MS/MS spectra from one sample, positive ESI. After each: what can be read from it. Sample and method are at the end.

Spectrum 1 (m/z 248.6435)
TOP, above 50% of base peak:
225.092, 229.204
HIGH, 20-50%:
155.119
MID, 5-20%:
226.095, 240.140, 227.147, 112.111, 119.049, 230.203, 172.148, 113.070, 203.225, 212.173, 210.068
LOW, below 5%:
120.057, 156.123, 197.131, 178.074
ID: Formula: undetermined. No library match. RT 2.4 min.

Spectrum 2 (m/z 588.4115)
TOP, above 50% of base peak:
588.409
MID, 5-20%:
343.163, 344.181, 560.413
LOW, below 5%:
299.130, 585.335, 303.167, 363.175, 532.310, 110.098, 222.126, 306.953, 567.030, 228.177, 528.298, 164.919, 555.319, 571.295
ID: Composition C30H55N5NaO5+; not identified further. Another ion of the same compound would help confirm this. RT 5.9 min.

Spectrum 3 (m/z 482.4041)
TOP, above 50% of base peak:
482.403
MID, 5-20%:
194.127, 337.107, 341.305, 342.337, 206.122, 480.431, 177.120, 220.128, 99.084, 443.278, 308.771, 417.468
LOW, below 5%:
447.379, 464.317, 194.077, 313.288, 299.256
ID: Best ion formula, uncertain: C25H56NO7+. The call may need more than this one scan. RT 7.3 min.

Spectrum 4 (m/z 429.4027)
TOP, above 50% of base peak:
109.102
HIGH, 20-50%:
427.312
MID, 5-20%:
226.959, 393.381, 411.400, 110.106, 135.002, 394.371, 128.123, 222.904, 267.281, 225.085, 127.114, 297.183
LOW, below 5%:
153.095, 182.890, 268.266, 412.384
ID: Mass differences fit 2 H2O to 393.381. By mass alone: 109.102 C8H13+. Formula: undetermined. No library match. RT 8.3 min.

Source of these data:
Organism: Homo sapiens
MS platform: impact
Study design: Fecal metabolomics of healthy rural infants sampled repeatedly over a series of study visits in a legume supplementation study. The design supports comparing metabolite profiles across study days within the same infants.
Preparation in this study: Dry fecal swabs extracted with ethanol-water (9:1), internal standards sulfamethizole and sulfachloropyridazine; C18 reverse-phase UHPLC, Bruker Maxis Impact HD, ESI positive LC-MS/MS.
Clinical group: healthy
Time: day 2
Material: feces
Extract: ethanol-water (9:1)
Method: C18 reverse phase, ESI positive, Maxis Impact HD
Data set: Malawi Legume Study
Tags: Stool, metabolomics
